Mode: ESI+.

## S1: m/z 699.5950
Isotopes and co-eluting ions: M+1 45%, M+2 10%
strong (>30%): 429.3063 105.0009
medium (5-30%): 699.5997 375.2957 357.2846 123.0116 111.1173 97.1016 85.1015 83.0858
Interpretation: Small ions: 85.1015 C6H13+, 83.0858 C6H11+. No confident formula. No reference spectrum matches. Elutes at 628 s. CE 35.

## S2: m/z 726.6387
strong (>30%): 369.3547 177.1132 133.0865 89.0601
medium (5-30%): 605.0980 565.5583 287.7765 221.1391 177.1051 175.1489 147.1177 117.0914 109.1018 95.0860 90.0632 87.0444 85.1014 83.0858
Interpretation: Small ions: 85.1014 C6H13+, 83.0858 C6H11+. No confident formula. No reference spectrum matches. The spectrum may be mixed. Elutes at 625 s. CE 35.

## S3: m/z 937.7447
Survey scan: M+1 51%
strong (>30%): 937.7443 [C57H102NaO8+ precursor] 919.7335 [C57H100NaO7+] 849.6556 [C52H90NaO7+]
medium (5-30%): 797.6242 768.6216 767.6149 684.5275 655.4887 637.4788 [C39H66NaO5+] 620.5302 619.5256 603.5330 [C39H71O4+] 567.3998 [C34H56NaO5+] 487.3747 335.2184 [C18H32NaO4+]
weak (<5%): 920.7368 625.5137 [C39H70NaO4+] 247.1289 [C13H20NaO3+]
Interpretation: Tentative composition C57H102NaO8+. Elutes at 627 s. CE 35.

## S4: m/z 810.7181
strong (>30%): 565.4818 [C35H65O5+] 537.4506 [C33H61O5+] 523.4719 [C33H63O4+] 519.4401 495.4406 [C31H59O4+]
medium (5-30%): 593.5129 [C37H69O5+] 575.5026 551.4999 [C35H67O4+] 547.4713 467.3717 [C28H51O5+] 313.2736 [C19H37O3+] 285.2418 [C17H33O3+] 263.2365 [C18H31O+] 235.2050 [C16H27O+] 123.1164 [C9H15+] 111.0915 109.1008 [C8H13+] 95.0852 [C7H11+]
Interpretation: Tentative composition C49H96NO7+. Elutes at 631 s. CE 35.

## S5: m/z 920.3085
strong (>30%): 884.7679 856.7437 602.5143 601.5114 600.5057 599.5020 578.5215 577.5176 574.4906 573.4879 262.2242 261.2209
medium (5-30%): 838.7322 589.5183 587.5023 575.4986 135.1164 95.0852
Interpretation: Small ions: 135.1164 C10H15+, 95.0852 C7H11+. No confident formula. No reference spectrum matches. The spectrum may be mixed. Elutes at 630 s. CE 35.

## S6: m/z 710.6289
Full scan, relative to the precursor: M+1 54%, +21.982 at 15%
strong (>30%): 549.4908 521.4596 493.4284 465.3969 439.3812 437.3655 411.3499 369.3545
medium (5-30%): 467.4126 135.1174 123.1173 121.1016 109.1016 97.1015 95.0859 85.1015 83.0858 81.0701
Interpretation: Ion formula C43H84NO6+; adduct and structure open. This scan alone may not settle the call. Elutes at 627 s. CE 35.

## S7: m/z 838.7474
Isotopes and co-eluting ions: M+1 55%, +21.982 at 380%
strong (>30%): 575.5021 547.4711 523.4712 [C33H63O4+]
medium (5-30%): 551.5020 [C35H67O4+] 549.4868 [C35H65O4+] 521.4556 [C33H61O4+] 313.2733 [C19H37O3+] 263.2367 [C18H31O+] 109.1009 [C8H13+] 95.0853 [C7H11+]
weak (<5%): 603.5331
Interpretation: Tentative composition C51H100NO7+. Elutes at 620 s. CE 35.

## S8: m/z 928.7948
strong (>30%): 840.6180 575.5028 [C37H67O4+]
medium (5-30%): 893.7574 [C58H101O6+] 839.6107 629.4756 [C39H65O6+] 615.4971 [C39H67O5+] 613.4786 [C39H65O5+] 603.5345 [C39H71O4+] 597.4872 [C39H65O4+] 587.4673 [C37H63O5+] 551.5026 [C35H67O4+] 291.1946 [C18H27O3+] 285.2199 [C20H29O+] 277.2151 [C18H29O2+] 193.1219 [C12H17O2+] 121.1009 [C9H13+] 109.1008 [C8H13+] 95.0852 [C7H11+]
Interpretation: Tentative composition C58H106NO7+. This ion alone may not settle the call. The spectrum may be mixed. Elutes at 622 s. CE 35.

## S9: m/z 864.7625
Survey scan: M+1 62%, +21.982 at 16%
strong (>30%): 829.7261 [C53H97O6+] 573.4866 549.4869 [C35H65O4+] 547.4714 [C35H63O4+]
medium (5-30%): 811.7155 [C53H95O5+] 601.5182 577.5179 [C37H69O4+] 575.5024 [C37H67O4+] 551.5017 [C35H67O4+] 313.2730 [C19H37O3+] 263.2360 [C18H31O+] 261.2205 [C18H29O+] 235.2049 [C16H27O+] 135.1163 [C10H15+] 121.1007 [C9H13+] 109.1007 [C8H13+] 95.0850 [C7H11+]
weak (<5%): 123.1163 [C9H15+]
Interpretation: Ion formula C53H102NO7+; adduct and structure open. Class: Glycerolipids. Elutes at 627 s. CE 35.

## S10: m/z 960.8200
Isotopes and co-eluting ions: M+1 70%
strong (>30%): 615.4974 [C39H67O5+] 603.5336 [C39H71O4+]
medium (5-30%): 942.8116 [C59H108NO7+] 897.7555 879.7424 [C57H99O6+] 599.5028 [C39H67O4+] 339.2890 [C21H39O3+] 333.2417 [C21H33O3+] 277.2155 [C18H29O2+] 265.2520 [C18H33O+] 259.2052 [C18H27O+] 135.1163 [C10H15+] 121.1007 [C9H13+] 109.1008 [C8H13+]
weak (<5%): 842.7183 [C53H96NO6+] 797.6659 261.2204 [C18H29O+] 107.0851 [C8H11+]
Interpretation: Tentative composition C59H110NO8+. Elutes at 626 s. CE 35.

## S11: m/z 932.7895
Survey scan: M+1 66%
strong (>30%): 615.4976 [C39H67O5+] 603.5342 [C39H71O4+] 599.5028 [C39H67O4+]
medium (5-30%): 881.7576 863.7471 601.5187 [C39H69O4+] 339.2894 [C21H39O3+] 277.2156 [C18H29O2+] 265.2520 [C18H33O+] 261.2208 [C18H29O+] 259.2050 [C18H27O+] 243.2102 [C18H27+] 149.1320 [C11H17+] 135.1164 [C10H15+] 121.1008 [C9H13+] 109.1008 [C8H13+] 107.0851 [C8H11+] 95.0852 [C7H11+]
Interpretation: Likely formula C57H102O8 ([M+NH4]+, ion C57H106NO8+). Class: Glycerolipids. Elutes at 628 s. CE 35.

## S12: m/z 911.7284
strong (>30%): 911.7284 [C55H100NaO8+ precursor] 893.7181 [C55H98NaO7+] 823.6402 [C50H88NaO7+]
medium (5-30%): 781.5965 567.4005 [C34H56NaO5+] 541.3857 [C32H54NaO5+]
weak (<5%): 811.6403 [C49H88NaO7+] 577.5178 [C37H69O4+] 335.2188 [C18H32NaO4+]
Interpretation: Tentative composition C55H100NaO8+. Elutes at 623 s. CE 35.

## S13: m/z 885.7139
strong (>30%): 885.7124 [C53H98NaO8+ precursor] 797.6245 [C48H86NaO7+] 755.5780 [C45H80NaO7+]
medium (5-30%): 867.7018 [C53H96NaO7+] 783.6093 [C47H84NaO7+] 629.4740 [C37H66NaO6+] 541.3845 [C32H54NaO5+]
weak (<5%): 769.5949 [C46H82NaO7+] 727.5819 [C44H80NaO6+] 713.5690 [C43H78NaO6+] 699.5511 [C42H76NaO6+] 671.5192 [C40H72NaO6+] 643.4890 [C38H68NaO6+] 571.4686 549.4867 [C35H65O4+] 501.3543 [C29H50NaO5+] 447.3439 207.0987 [C10H16NaO3+]
Interpretation: Tentative composition C53H98NaO8+. Elutes at 620 s. CE 35.

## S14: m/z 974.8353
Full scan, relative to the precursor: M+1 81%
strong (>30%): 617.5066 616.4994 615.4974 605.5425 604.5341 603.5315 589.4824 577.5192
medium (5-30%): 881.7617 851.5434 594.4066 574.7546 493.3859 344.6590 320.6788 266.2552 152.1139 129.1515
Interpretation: Tentative composition C60H112NO8+. Elutes at 630 s. CE 35.

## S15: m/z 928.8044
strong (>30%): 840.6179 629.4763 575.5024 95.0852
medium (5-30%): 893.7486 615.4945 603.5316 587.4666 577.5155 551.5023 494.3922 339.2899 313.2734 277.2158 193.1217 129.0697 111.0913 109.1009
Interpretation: Small ions: 129.0697 C10H9+, 111.0913 C6H11N2+, 109.1009 C8H13+, 95.0852 C7H11+. No confident formula. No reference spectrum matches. The spectrum may be mixed. Elutes at 619 s. CE 35.

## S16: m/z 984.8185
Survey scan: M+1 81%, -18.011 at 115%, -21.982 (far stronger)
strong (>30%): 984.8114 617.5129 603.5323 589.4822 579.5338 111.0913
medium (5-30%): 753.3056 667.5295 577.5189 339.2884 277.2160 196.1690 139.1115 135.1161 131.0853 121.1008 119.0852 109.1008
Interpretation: Small ions: 139.1115 C9H15O+, 135.1161 C10H15+, 131.0853 C10H11+, 121.1008 C9H13+, 119.0852 C9H11+, 111.0913 C6H11N2+, 109.1008 C8H13+. No confident formula. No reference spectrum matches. Elutes at 624 s. CE 35.

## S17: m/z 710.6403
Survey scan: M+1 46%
strong (>30%): 369.3518 [C27H45+]
medium (5-30%): 549.4870 [C38H63NO+•] 521.4553 493.4249 [C34H55NO+•] 465.3932 [C32H51NO+•] 439.3780 [C30H49NO+•] 437.3623 [C30H47NO+•] 411.3467 [C28H45NO+•] 367.3365 161.1322 [C12H17+] 147.1166 [C11H15+] 135.1165 [C10H15+] 109.1010 [C8H13+] 95.0853 [C7H11+] 81.0697 [C6H9+]
weak (<5%): 495.4405 175.1479 [C13H19+] 121.1010 [C9H13+]
Interpretation: Tentative composition C47H84NO3+. This scan alone may not settle the call. Elutes at 630 s. CE 35.

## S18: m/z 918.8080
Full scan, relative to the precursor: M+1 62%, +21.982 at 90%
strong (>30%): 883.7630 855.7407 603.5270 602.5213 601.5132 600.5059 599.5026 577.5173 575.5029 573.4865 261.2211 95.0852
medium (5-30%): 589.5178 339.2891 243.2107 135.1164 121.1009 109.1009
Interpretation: Small ions: 135.1164 C10H15+, 121.1009 C9H13+, 109.1009 C8H13+, 95.0852 C7H11+. No confident formula. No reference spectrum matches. Elutes at 623 s. CE 35.

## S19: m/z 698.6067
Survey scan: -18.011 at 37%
strong (>30%): 369.3517 [C27H45+]
medium (5-30%): 243.2104 [C18H27+] 175.1478 [C13H19+] 161.1322 [C12H17+] 149.1322 [C11H17+] 147.1165 [C11H15+] 135.1165 [C10H15+] 133.1009 [C10H13+] 109.1009 [C8H13+] 95.0853 [C7H11+] 81.0697 [C6H9+]
weak (<5%): 257.2259 [C19H29+] 215.1791 [C16H23+] 203.1792 [C15H23+] 123.1166 [C9H15+] 121.1010 [C9H13+] 119.0852 [C9H11+] 107.0853 [C8H11+]
Interpretation: Likely formula C45H76O4 ([M+NH4]+, ion C45H80NO4+). Elutes at 625 s. CE 35.

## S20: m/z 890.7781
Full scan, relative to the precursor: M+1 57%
strong (>30%): 855.7423 [C55H99O6+] 599.5031 577.5181 [C37H69O4+] 575.5029 [C37H67O4+] 573.4869 [C37H65O4+] 261.2209 [C18H29O+] 243.2104 [C18H27+] 95.0852 [C7H11+]
medium (5-30%): 837.7320 [C55H97O5+] 603.5347 [C39H71O4+] 601.5188 [C39H69O4+] 317.2472 [C21H33O2+] 149.1322 [C11H17+] 135.1165 [C10H15+] 121.1009 [C9H13+] 109.1008 [C8H13+] 107.0852 [C8H11+] 93.0696 [C7H9+]
Interpretation: Likely formula C55H100O7 ([M+NH4]+, ion C55H104NO7+). Class: Glycerolipids. Elutes at 630 s. CE 35.

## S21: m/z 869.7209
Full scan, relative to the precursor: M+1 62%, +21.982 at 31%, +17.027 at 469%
strong (>30%): 869.7180 [C53H98NaO7+ precursor] 587.4657 [C37H63O5+] 575.5026 [C37H67O4+] 277.2156 [C18H29O2+]
medium (5-30%): 615.4971 [C39H67O5+] 613.4810 589.4819 [C37H65O5+] 179.1425 [C12H19O+]
weak (<5%): 161.1321 [C12H17+] 151.1113 [C10H15O+] 135.1163 [C10H15+] 121.1008 [C9H13+] 109.1008 [C8H13+] 107.0851 [C8H11+] 97.1009 [C7H13+] 95.0852 [C7H11+] 95.0488 [C6H7O+] 93.0696 [C7H9+]
Interpretation: Tentative composition C53H98NaO7+. Elutes at 619 s. CE 35.

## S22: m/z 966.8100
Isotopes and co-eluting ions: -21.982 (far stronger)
strong (>30%): 931.7719 649.5177 603.5327 601.5176 [C39H69O4+] 577.5181 [C37H69O4+] 533.4203 [C33H57O5+] 493.3885 [C30H53O5+] 467.3728 [C28H51O5+]
medium (5-30%): 651.5335 605.5473 507.4052 [C34H53NO2+•] 339.2888 [C21H39O3+] 313.2522 [C22H33O+] 311.2357 [C22H31O+] 135.1166 [C10H15+] 133.0856 121.1008 [C9H13+] 109.1008 [C8H13+]
Interpretation: Tentative composition C59H109NNaO7+. This ion alone may not settle the call. Elutes at 630 s. CE 35.

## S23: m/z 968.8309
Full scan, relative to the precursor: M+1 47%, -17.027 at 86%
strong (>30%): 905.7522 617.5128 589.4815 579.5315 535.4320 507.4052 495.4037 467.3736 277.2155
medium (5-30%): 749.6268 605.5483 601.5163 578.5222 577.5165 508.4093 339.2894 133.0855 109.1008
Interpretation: Small ions: 133.0855 C6H13O3+, 109.1008 C8H13+. No confident formula. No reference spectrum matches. Elutes at 621 s. CE 35.

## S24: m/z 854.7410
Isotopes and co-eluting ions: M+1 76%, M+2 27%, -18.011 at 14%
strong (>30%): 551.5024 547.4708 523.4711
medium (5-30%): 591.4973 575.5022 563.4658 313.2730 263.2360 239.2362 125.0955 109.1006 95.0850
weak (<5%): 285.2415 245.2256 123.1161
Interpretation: Small ions: 125.0955 C8H13O+, 109.1006 C8H13+, 95.0850 C7H11+. No confident formula. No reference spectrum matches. Elutes at 619 s. CE 35.

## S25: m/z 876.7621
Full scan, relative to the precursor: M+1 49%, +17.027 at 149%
strong (>30%): 841.7267 [C54H97O6+] 599.5027 585.4868 563.5024 [C36H67O4+] 559.4710 [C36H63O4+] 261.2206 [C18H29O+] 243.2101 [C18H27+]
medium (5-30%): 823.7164 [C54H95O5+] 587.5027 [C38H67O4+] 573.4863 [C37H65O4+] 561.4872 [C36H65O4+] 317.2472 [C21H33O2+] 135.1163 [C10H15+] 121.1008 [C9H13+] 109.1008 [C8H13+] 107.0851 [C8H11+] 95.0851 [C7H11+] 93.0695 [C7H9+]
Interpretation: Tentative composition C54H102NO7+. Elutes at 620 s. CE 35.

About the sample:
Instrument: Obitrap ID-X Tribrid
Study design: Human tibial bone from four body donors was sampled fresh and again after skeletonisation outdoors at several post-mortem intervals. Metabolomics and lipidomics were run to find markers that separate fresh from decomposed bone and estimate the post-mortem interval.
Run type: pooled QC
Method: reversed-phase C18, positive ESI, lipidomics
Sample: material: Bone
Data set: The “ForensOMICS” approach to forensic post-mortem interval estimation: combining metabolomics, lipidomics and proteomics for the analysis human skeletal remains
